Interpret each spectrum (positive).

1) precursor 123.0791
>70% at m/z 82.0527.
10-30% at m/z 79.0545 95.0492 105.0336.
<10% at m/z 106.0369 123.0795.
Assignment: Low-mass fragments fit 95.0492 C6H7O+, 79.0545 C6H7+. Observed at 0.2 min.

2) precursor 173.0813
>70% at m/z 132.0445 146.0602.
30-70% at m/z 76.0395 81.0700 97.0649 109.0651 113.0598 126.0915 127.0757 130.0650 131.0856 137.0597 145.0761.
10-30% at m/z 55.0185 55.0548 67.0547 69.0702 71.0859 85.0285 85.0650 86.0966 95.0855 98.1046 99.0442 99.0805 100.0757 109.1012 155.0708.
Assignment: Precursor loses 2 H2O to 137.0597, CH2O2 to 127.0757, C2H4O2 to 113.0598, CH2O2 + H2O to 109.0651. Low-mass fragments fit 155.0708 C8H11O3+, 145.0761 C9H9N2+, 130.0650 C9H8N+, 127.0757 C7H11O2+, 113.0598 C6H9O2+, 109.0651 C7H9O+, 100.0757 C5H10NO+, 99.0805 C6H11O+, 99.0442 C5H7O2+, 97.0649 C6H9O+, 95.0855 C7H11+, 85.0650 C5H9O+, 85.0285 C4H5O2+, 81.0700 C6H9+, 71.0859 C5H11+, 69.0702 C5H9+, 67.0547 C5H7+, 55.0548 C4H7+, 55.0185 C3H3O+. Possible markers: 130.0650 (indole methylene). Observed at 0.3 min.

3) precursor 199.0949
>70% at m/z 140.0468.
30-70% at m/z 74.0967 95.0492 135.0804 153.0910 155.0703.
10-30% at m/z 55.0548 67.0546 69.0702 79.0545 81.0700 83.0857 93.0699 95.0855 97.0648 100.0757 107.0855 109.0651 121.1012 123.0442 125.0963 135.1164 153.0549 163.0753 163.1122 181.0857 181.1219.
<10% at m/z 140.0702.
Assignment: Low-mass fragments fit 153.0549 C8H9O3+, 125.0963 C8H13O+, 123.0442 C7H7O2+, 121.1012 C9H13+, 109.0651 C7H9O+, 107.0855 C8H11+, 97.0648 C6H9O+, 95.0855 C7H11+, 95.0492 C6H7O+, 93.0699 C7H9+, 83.0857 C6H11+, 81.0700 C6H9+, 79.0545 C6H7+, 69.0702 C5H9+, 55.0548 C4H7+. Observed at 0.1 min.

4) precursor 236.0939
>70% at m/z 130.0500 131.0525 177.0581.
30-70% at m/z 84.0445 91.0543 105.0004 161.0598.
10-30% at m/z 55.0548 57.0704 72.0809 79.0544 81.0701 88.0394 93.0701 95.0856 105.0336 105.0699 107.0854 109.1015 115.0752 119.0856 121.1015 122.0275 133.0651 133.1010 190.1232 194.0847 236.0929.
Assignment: Precursor loses C2H2O to 194.0847. Tentative formulas, best first: C9H18NO4S+ (score 0.59, explains 93%). Under C9H18NO4S+: peaks explained: 194.0847 C7H16NO3S+, 177.0581 C7H13O3S+, 133.0651 C9H9O+, 131.0525 C6H11OS+, 130.0500 C5H8NO3+, 122.0275 C3H8NO2S+, 121.1015 C9H13+, 119.0856 C9H11+, 115.0752 C6H11O2+, 109.1015 C8H13+, 107.0854 C8H11+, 105.0699 C8H9+, 105.0336 C7H5O+, 105.0004 C3H5O2S+, 95.0856 C7H11+, 93.0701 C7H9+, 91.0543 C7H7+, 88.0394 C3H6NO2+, 84.0445 C4H6NO+, 81.0701 C6H9+, 79.0544 C6H7+, 72.0809 C4H10N+, 57.0704 C4H9+, 55.0548 C4H7+. Observed at 0.1 min.

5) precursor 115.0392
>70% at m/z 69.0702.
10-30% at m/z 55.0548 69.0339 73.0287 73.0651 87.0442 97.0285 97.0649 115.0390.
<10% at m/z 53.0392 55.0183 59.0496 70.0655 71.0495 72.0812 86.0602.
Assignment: Ion C5H7O3+, likely [M+H]+ of C5H6O3; structure open. Some main peaks are unassigned, so the spectrum may be mixed. Observed at 0.2 min.

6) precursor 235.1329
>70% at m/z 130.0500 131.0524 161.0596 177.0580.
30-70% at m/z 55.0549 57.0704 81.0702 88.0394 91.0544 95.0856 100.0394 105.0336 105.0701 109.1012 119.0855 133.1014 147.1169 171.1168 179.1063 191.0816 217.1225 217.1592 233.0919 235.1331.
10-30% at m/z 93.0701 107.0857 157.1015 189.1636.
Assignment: Ion formula C14H19O3+; adduct and structure open. Observed at 0.2 min.
Annotated peaks: m/z 235.1331 precursor | m/z 217.1225 C14H17O2+ (loss of H2O) | m/z 179.1063 C11H15O2+ (loss of C3H4O) | m/z 171.1168 C13H15+ (loss of CH2O2 + H2O) | m/z 161.0596 C10H9O2+ (loss of C4H10O) | m/z 157.1015 C12H13+ (loss of C2H6O3) | m/z 147.1169 C11H15+ (loss of C3H4O3) | m/z 133.1014 C10H13+ | m/z 119.0855 C9H11+ | m/z 109.1012 C8H13+ | m/z 107.0857 C8H11+ | m/z 105.0701 C8H9+ | m/z 105.0336 C7H5O+ | m/z 95.0856 C7H11+ | m/z 93.0701 C7H9+ | m/z 91.0544 C7H7+ | m/z 81.0702 C6H9+ | m/z 57.0704 C4H9+ | m/z 55.0549 C4H7+

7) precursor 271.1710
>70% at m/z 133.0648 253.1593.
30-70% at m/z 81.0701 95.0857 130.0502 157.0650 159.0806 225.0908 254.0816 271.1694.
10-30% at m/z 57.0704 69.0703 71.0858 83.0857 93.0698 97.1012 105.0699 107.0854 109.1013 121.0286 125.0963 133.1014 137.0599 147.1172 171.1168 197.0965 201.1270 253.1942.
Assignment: [M+H]+ of C18H22O2; a weak lead is Estrone, CC12CCC3c4ccc(O)cc4CCC3C1CCC2=O or something close to it. Observed at 0.1 min.
Possible structures for C18H22O2 [M+H]+ (probability): Estrone, CC12CCC3c4ccc(O)cc4CCC3C1CCC2=O, p=30% | none of these, p=70%
Annotated peaks: m/z 271.1694 precursor | m/z 253.1593 C18H21O+ (loss of H2O) | m/z 201.1270 C14H17O+ (loss of C4H6O) | m/z 197.0965 C14H13O+ (loss of C4H10O) | m/z 171.1168 C13H15+ | m/z 159.0806 C11H11O+ | m/z 157.0650 C11H9O+ | m/z 147.1172 C11H15+ | m/z 137.0599 C8H9O2+ | m/z 133.1014 C10H13+ | m/z 133.0648 C9H9O+ | m/z 125.0963 C8H13O+ | m/z 121.0286 C7H5O2+ | m/z 109.1013 C8H13+ | m/z 107.0854 C8H11+ | m/z 105.0699 C8H9+ | m/z 97.1012 C7H13+ | m/z 95.0857 C7H11+ | m/z 93.0698 C7H9+ | m/z 83.0857 C6H11+ | m/z 81.0701 C6H9+ | m/z 71.0858 C5H11+ | m/z 69.0703 C5H9+ | m/z 57.0704 C4H9+

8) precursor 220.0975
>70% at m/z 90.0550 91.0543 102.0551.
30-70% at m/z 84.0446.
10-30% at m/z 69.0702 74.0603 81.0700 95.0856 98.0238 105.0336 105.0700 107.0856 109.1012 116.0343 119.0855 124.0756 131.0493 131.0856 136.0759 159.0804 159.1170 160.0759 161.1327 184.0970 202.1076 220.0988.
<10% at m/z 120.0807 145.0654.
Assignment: Ion formula probably C12H14NO3+. Observed at 0.3 min.
Annotated peaks: m/z 220.0988 precursor | m/z 160.0759 C10H10NO+ (loss of C2H4O2) | m/z 159.0804 C11H11O+ (loss of CH3NO2) | m/z 145.0654 C10H9O+ (loss of C2H5NO2) | m/z 136.0759 C8H10NO+ (loss of C4H4O2) | m/z 131.0856 C10H11+ (loss of C2H3NO3) | m/z 131.0493 C9H7O+ (loss of C3H7NO2) | m/z 124.0756 C7H10NO+ (loss of C5H4O2) | m/z 120.0807 C8H10N+ | m/z 119.0855 C9H11+ | m/z 116.0343 C4H6NO3+ | m/z 107.0856 C8H11+ | m/z 105.0700 C8H9+ | m/z 105.0336 C7H5O+ | m/z 102.0551 C4H8NO2+ | m/z 98.0238 C4H4NO2+ | m/z 95.0856 C7H11+ | m/z 91.0543 C7H7+ | m/z 90.0550 C3H8NO2+ | m/z 84.0446 C4H6NO+ | m/z 81.0700 C6H9+ | m/z 74.0603 C3H8NO+ | m/z 69.0702 C5H9+

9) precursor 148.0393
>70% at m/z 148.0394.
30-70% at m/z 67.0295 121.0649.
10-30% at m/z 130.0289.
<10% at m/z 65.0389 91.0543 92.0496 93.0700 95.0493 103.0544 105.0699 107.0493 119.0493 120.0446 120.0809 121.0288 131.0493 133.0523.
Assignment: Ion formula C8H6NO2+; adduct and structure open. Observed at 0.1 min.

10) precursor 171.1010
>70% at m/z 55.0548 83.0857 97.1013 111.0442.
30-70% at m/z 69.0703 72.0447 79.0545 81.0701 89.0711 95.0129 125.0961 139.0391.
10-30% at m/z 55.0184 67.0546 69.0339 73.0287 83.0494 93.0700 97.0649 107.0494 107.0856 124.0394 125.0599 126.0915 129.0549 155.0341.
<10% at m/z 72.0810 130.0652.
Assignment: Ion formula C9H15O3+; adduct and structure open. Observed at 0.1 min.
Possible structures (probability): Azelaic acid, O=C(O)CCCCCCCC(=O)O as [M+H-H2O]+, p=23% | 3-pentan-3-yloxolane-2,5-dione, CCC(CC)C1CC(=O)OC1=O as [M+H]+, p=4% | none of these, p=73%
Annotated peaks: m/z 129.0549 C6H9O3+ (loss of C3H6) | m/z 125.0961 C8H13O+ (loss of CH2O2) | m/z 125.0599 C7H9O2+ (loss of C2H6O) | m/z 111.0442 C6H7O2+ (loss of C3H8O) | m/z 107.0856 C8H11+ (loss of CH2O2 + H2O) | m/z 107.0494 C7H7O+ (loss of C2H8O2) | m/z 97.1013 C7H13+ (loss of C2H2O3) | m/z 97.0649 C6H9O+ (loss of C3H6O2) | m/z 93.0700 C7H9+ (loss of C2H6O3) | m/z 83.0857 C6H11+ (loss of C3H4O3) | m/z 83.0494 C5H7O+ (loss of C4H8O2) | m/z 81.0701 C6H9+ (loss of C3H6O3) | m/z 79.0545 C6H7+ (loss of C3H8O3) | m/z 73.0287 C3H5O2+ (loss of C6H10O) | m/z 69.0703 C5H9+ | m/z 69.0339 C4H5O+ | m/z 67.0546 C5H7+ | m/z 55.0548 C4H7+ | m/z 55.0184 C3H3O+

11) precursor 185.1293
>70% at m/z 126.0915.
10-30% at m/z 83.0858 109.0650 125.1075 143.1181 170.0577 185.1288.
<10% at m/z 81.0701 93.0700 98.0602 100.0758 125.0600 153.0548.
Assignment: Ion C9H17N2O2+, likely [M+H]+ of C9H16N2O2; structure open. Observed at 0.1 min.
Possible structures for C9H16N2O2 [M+H]+ (probability): N-[3-(2-oxopyrrolidin-1-yl)propyl]acetamide, CC(=O)NCCCN1CCCC1=O, p=36% | none of these, p=64%
Annotated peaks: m/z 185.1288 precursor | m/z 143.1181 C7H15N2O+ (loss of C2H2O) | m/z 126.0915 C7H12NO+ (loss of C2H5NO) | m/z 125.1075 C7H13N2+ (loss of C2H4O2) | m/z 125.0600 C7H9O2+ (loss of C2H8N2) | m/z 109.0650 C7H9O+ (loss of C2H8N2O) | m/z 100.0758 C5H10NO+ (loss of C4H7NO) | m/z 98.0602 C5H8NO+ (loss of C4H9NO) | m/z 83.0858 C6H11+

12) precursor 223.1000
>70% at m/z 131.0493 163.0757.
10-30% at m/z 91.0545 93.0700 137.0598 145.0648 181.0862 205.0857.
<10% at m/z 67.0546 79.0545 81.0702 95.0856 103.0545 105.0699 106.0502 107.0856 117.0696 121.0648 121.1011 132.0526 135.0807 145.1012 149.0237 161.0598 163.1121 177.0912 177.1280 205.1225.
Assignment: Low-mass fragments fit 145.1012 C11H13+, 121.1011 C9H13+, 117.0696 C9H9+, 107.0856 C8H11+, 105.0699 C8H9+, 103.0545 C8H7+, 95.0856 C7H11+, 93.0700 C7H9+, 91.0545 C7H7+, 81.0702 C6H9+, 79.0545 C6H7+, 67.0546 C5H7+. Observed at 0.1 min.

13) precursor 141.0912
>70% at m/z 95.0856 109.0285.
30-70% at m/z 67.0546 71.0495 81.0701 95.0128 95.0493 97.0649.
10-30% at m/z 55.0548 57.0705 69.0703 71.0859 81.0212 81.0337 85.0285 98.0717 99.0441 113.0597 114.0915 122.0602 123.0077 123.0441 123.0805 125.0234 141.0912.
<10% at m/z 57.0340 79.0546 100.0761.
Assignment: Ion C8H13O2+, likely [M+H]+ of C8H12O2; structure open. Observed at 0.3 min.
Annotated peaks: m/z 141.0912 precursor | m/z 123.0805 C8H11O+ (loss of H2O) | m/z 113.0597 C6H9O2+ (loss of C2H4) | m/z 99.0441 C5H7O2+ (loss of C3H6) | m/z 97.0649 C6H9O+ (loss of C2H4O) | m/z 95.0856 C7H11+ (loss of CH2O2) | m/z 95.0493 C6H7O+ (loss of C2H6O) | m/z 85.0285 C4H5O2+ (loss of C4H8) | m/z 81.0701 C6H9+ (loss of C2H4O2) | m/z 81.0337 C5H5O+ (loss of C3H8O) | m/z 79.0546 C6H7+ (loss of C2H6O2) | m/z 71.0859 C5H11+ (loss of C3H2O2) | m/z 71.0495 C4H7O+ (loss of C4H6O) | m/z 69.0703 C5H9+ (loss of C3H4O2) | m/z 67.0546 C5H7+ (loss of C3H6O2) | m/z 57.0705 C4H9+ (loss of C4H4O2) | m/z 57.0340 C3H5O+ (loss of C5H8O) | m/z 55.0548 C4H7+ (loss of C4H6O2)

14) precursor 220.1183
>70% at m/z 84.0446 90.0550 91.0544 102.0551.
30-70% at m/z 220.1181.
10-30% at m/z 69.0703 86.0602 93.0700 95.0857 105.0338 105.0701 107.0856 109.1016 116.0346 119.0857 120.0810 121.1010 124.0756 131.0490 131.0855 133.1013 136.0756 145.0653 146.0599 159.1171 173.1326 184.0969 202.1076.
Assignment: Ion formula probably C9H18NO5+. A better scan would help confirm this. Observed at 0.3 min.
Annotated peaks: m/z 220.1181 precursor | m/z 202.1076 C9H16NO4+ (loss of H2O) | m/z 184.0969 C9H14NO3+ (loss of 2 H2O) | m/z 136.0756 C8H10NO+ (loss of CH8O4) | m/z 131.0490 C9H7O+ (loss of H11NO4) | m/z 124.0756 C7H10NO+ (loss of C2H8O4) | m/z 120.0810 C8H10N+ | m/z 116.0346 C4H6NO3+ | m/z 109.1016 C8H13+ | m/z 107.0856 C8H11+ | m/z 105.0701 C8H9+ | m/z 105.0338 C7H5O+ | m/z 102.0551 C4H8NO2+ | m/z 95.0857 C7H11+ | m/z 93.0700 C7H9+ | m/z 91.0544 C7H7+ | m/z 90.0550 C3H8NO2+ | m/z 86.0602 C4H8NO+ | m/z 84.0446 C4H6NO+ | m/z 69.0703 C5H9+

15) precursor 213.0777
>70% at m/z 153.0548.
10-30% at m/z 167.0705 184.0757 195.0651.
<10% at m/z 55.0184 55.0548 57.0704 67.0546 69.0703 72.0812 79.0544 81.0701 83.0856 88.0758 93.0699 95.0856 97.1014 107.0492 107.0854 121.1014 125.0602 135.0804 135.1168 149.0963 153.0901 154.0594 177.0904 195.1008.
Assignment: Low-mass fragments fit 153.0548 C8H9O3+, 149.0963 C10H13O+, 125.0602 C7H9O2+, 121.1014 C9H13+, 107.0854 C8H11+, 107.0492 C7H7O+, 95.0856 C7H11+, 93.0699 C7H9+, 83.0856 C6H11+, 81.0701 C6H9+, 69.0703 C5H9+. Observed at 0.3 min.

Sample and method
Organism: Homo sapiens
Mass spectrometer: Q Exactive
Extract: methanol
Clinical group: healthy
Material: urine
Method: C18 positive ESI, Q Exactive
Dataset: Amerindians UrbanizationGradient
Repository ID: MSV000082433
